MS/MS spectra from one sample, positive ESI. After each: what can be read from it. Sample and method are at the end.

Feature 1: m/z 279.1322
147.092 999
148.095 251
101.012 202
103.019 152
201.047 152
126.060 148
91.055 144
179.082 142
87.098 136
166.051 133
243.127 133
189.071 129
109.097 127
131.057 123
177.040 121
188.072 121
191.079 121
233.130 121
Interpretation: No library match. Formula candidates: C14H19N2O4+ (score 0.39, explains 53%). Low-mass fragments fit 91.055 C7H7+. tR 2.7 min.

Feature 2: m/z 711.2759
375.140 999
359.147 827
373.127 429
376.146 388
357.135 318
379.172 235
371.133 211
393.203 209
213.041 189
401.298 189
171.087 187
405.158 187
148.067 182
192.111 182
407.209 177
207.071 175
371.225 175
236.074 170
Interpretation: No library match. Formula: undetermined. Low-mass fragments fit 171.087 C6H11N4O2+. tR 3.4 min.

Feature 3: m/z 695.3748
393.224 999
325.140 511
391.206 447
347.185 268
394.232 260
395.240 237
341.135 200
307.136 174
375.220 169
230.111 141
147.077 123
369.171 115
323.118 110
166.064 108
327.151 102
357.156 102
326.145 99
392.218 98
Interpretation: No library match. Formula: undetermined. tR 4.5 min.

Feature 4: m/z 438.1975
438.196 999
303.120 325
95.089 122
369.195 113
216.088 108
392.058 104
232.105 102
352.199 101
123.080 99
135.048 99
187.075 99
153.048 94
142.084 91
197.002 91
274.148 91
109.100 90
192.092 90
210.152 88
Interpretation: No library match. Formula: undetermined. Neutral losses: C3H2O3 to 352.199. tR 5.6 min.

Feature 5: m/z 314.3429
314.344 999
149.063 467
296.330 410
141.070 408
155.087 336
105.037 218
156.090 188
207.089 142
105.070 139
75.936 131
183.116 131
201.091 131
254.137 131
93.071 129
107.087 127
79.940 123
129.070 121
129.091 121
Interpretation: Ion formula probably C20H44NO+. A better scan would help confirm this. Some main peaks are unassigned, so the spectrum may be mixed. tR 6.5 min.

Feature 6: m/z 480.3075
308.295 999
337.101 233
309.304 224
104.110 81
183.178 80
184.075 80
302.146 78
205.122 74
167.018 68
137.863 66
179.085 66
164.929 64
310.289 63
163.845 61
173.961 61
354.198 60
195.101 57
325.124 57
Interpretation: C23H47NO7P+; most likely C23H46NO7P as [M+H]+. No structure assigned. Class: Glycerophospholipids. Confidence 0.80. tR 6.7 min.
Structure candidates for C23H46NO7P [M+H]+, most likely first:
  GP-NAE 18:1, CCCCCCCCC=CCCCCCCCC(=O)NCCOP(=O)(O)OCC(O)CO, p=0.59
  CCCCCCCCC=CCCCCCCCC(=O)C(CN)OP(=O)(O)OCC(O)CO, p=0.04
  something else, p=0.37
Peak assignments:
  195.101: C11H15O3+
  205.122: C13H17O2+
  308.295: C20H38NO+ (C3H9O6P lost)

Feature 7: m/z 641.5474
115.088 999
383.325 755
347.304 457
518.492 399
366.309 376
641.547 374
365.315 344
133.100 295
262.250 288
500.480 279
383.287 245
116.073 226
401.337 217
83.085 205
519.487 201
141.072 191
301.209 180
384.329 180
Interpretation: Ion formula probably C37H73N2O6+. The call may need more than this one scan. Confidence 0.67. tR 8.2 min.
Peak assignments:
  83.085: C6H11+
  115.088: C5H11N2O+
  365.315: C22H41N2O2+
  383.287: C21H39N2O4+
  383.325: C22H43N2O3+
  401.337: C22H45N2O4+
  500.480: C34H62NO+ (C3H11NO5 lost)
  518.492: C34H64NO2+ (C3H9NO4 lost)
  519.487: C33H63N2O2+ (C4H10O4 lost)
  641.547: C37H73N2O6+ precursor

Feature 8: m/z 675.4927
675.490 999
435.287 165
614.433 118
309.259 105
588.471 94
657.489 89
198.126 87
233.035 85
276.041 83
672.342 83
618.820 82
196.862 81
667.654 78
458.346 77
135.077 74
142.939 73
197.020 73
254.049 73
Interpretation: Ion formula probably C37H68N2NaO7+. Another ion of the same compound would help confirm this. tR 10.1 min.

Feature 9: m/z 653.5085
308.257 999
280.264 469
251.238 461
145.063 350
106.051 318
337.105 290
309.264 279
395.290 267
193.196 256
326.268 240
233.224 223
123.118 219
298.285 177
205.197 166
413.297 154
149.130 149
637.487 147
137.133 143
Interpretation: C37H69N2O7+; most likely C37H68N2O7 as [M+H]+. No structure assigned. Class: Carboxylic acids and derivatives. Confidence 0.76. tR 10.1 min.
Structure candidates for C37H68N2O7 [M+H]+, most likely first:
  CCCCCC=CCCCCCCCC(=O)OC(CCCCCCCC)CCCCCCCC(=O)NCC(=O)NC(CO)C(=O)O, p=0.29
  CC(C)CCCCCCCC=CCCC(=O)OC(CCCCCCCCCCCC(C)C)CC(=O)NCC(=O)NC(CO)C(=O)O, p=0.19
  CCCCCCCC=CCCCCCCCC(=O)OC(CCCCCCC)CCCCCCC(=O)NCC(=O)NC(CO)C(=O)O, p=0.06
  CCCCCCCCC=CCCCCCCCCCCCC(=O)OC(CCC)CCCCCC(=O)NCC(=O)NC(CO)C(=O)O, p=0.04
  something else, p=0.42
Peak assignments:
  106.051: C3H8NO3+
  123.118: C9H15+
  137.133: C10H17+
  193.196: C14H25+
  205.197: C15H25+
  233.224: C12H29N2O2+
  251.238: C17H31O+
  280.264: C18H34NO+
  308.257: C19H34NO2+
  326.268: C19H36NO3+
  395.290: C22H39N2O4+

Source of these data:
Organism: Porites
Mass spectrometer: maXis
Study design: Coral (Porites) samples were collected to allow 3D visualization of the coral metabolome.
Material: coral tissue
Dataset: 3D Coral Metabolomics
Keywords: coral
MassIVE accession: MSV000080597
